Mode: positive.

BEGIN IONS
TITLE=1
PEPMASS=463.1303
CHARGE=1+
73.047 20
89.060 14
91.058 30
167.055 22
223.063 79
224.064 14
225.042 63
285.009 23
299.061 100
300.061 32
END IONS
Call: Low-mass fragments fit 89.060 C4H9O2+. No confident formula. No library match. tR 53.9 min.

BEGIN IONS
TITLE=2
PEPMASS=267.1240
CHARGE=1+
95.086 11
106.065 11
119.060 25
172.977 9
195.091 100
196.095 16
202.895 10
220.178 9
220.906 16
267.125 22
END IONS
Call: Candidate ion formulas, none certain: C15H15N4O+ (score 0.68, explains 58%). Top candidate: [M+H]+ of C15H14N4O. Under C15H15N4O+: assigned ions: 195.091 C13H11N2+, 119.060 C7H7N2+, 106.065 C7H8N+, 95.086 C7H11+. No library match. tR 53.9 min.

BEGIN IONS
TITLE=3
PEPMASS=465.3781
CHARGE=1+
57.071 10 C4H9+
89.060 100
95.086 11 C7H11+
109.101 15 C8H13+
133.086 41
219.174 15 C15H23O+
223.063 12
299.061 12
300.062 16
301.059 11
END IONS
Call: Ion formula probably C25H53O7+. Confidence 0.60. tR 53.9 min.
Candidates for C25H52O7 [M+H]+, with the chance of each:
CCCCCCCCCCCCCOCCOCCOCCOCCOCCOCCO (0.20)
something else (0.80)

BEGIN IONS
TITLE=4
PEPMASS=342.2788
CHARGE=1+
57.071 6 C4H9+
72.081 7 C4H10N+
81.071 7 C6H9+
89.060 7
95.086 7 C7H11+
102.092 5 C5H12NO+
104.050 4 C7H6N+
195.091 4
283.263 4
342.278 100 precursor
END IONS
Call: Ion formula probably C23H36NO+. Confidence 0.58. tR 53.9 min.

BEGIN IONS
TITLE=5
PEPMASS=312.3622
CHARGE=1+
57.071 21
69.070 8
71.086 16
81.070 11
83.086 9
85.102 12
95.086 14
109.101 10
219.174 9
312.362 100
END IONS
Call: Ion formula probably C21H46N+. tR 53.9 min.

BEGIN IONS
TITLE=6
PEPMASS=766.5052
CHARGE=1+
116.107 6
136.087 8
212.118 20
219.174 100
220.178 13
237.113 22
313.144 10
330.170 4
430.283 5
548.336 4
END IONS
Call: Low-mass fragments fit 136.087 C7H10N3+, 116.107 C6H14NO+. No confident formula. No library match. tR 53.9 min.

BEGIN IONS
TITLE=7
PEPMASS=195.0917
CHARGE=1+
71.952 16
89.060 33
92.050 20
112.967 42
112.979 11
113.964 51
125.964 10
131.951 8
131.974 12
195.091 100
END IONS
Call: Ion formula probably C13H11N2+. May be an in-source fragment. Much of the strong signal is not assigned to this ion. tR 53.9 min.

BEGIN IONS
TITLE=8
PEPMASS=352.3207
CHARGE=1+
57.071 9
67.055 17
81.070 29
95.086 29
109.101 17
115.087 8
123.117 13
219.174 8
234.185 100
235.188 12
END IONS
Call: The ion is C22H42NO2+. Much of the strong signal is not assigned to this ion. tR 53.9 min.

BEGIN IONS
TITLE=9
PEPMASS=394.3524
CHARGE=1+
57.071 21 C4H9+
71.086 15 C5H11+
81.070 16 C6H9+
89.060 100
95.086 19 C7H11+
119.086 15 C9H11+
133.086 52
145.101 14 C11H13+
155.010 26
195.122 41 C8H19O5+
END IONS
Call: Ion formula probably C21H48NO5+. Confidence 0.67. tR 53.9 min.
Candidates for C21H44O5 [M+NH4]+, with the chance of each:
2-[2-[2-(2-tridecoxyethoxy)ethoxy]ethoxy]ethanol, CCCCCCCCCCCCCOCCOCCOCCOCCO (0.13)
2-[2-[2-(2-tridecan-7-yloxyethoxy)ethoxy]ethoxy]ethanol, CCCCCCC(CCCCCC)OCCOCCOCCOCCO (0.04)
CCCCCCCCCCCC(C)OCCOCCOCCOCCO (in silico) (0.04)
something else (0.79)

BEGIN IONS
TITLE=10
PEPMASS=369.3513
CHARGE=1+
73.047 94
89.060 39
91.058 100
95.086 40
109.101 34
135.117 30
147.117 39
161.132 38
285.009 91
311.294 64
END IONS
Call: The ion is C27H45+. This scan alone may not settle the call. Much of the strong signal is not assigned to this ion. tR 53.9 min.

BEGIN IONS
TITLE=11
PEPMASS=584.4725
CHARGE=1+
89.060 100 C4H9O2+
105.070 7 C8H9+
107.086 9 C8H11+
119.086 10 C9H11+
121.101 12 C9H13+
133.086 59 C6H13O3+
145.101 9 C11H13+
167.107 10 C10H15O2+
177.112 10 C8H17O4+
219.174 17 C15H23O+
END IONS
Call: Ion formula probably C30H66NO9+. Confidence 0.58. tR 53.9 min.
Candidates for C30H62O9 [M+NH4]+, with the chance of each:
CCCCCCCCCCCCCCOCCOCCOCCOCCOCCOCCOCCOCCO (0.37)
something else (0.63)

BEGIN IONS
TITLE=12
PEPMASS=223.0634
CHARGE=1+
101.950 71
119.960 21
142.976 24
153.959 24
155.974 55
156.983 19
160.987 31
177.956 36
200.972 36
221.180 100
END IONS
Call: Reads as iron adduct ion (FeC8H18NONa+). Confidence 0.94. tR 54.0 min.

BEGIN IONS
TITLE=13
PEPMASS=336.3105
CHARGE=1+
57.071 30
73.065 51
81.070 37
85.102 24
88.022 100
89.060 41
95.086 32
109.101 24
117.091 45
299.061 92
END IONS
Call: Low-mass fragments fit 117.091 C6H13O2+, 109.101 C8H13+, 95.086 C7H11+, 89.060 C4H9O2+, 85.102 C6H13+, 81.070 C6H9+, 73.065 C4H9O+. No confident formula. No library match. tR 54.0 min.

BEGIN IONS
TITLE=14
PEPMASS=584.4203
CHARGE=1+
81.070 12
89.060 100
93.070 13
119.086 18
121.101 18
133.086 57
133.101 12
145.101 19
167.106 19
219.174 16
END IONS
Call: Low-mass fragments fit 145.101 C11H13+, 133.086 C6H13O3+, 121.101 C9H13+, 119.086 C9H11+, 93.070 C7H9+, 89.060 C4H9O2+, 81.070 C6H9+. No confident formula. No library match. tR 54.0 min.

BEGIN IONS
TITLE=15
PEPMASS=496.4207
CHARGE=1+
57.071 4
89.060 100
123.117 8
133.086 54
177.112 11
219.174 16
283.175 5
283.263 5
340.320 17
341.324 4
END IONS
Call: Low-mass fragments fit 133.086 C6H13O3+, 123.117 C9H15+, 89.060 C4H9O2+. No confident formula. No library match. tR 54.0 min.

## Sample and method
Organism: Nelumbo nucifera
Mass spectrometer: Q Exactive
Study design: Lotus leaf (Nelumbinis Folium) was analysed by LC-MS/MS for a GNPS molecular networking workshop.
This injection: method: Q Exactive; material: leaf
Title: Workshop molecular network
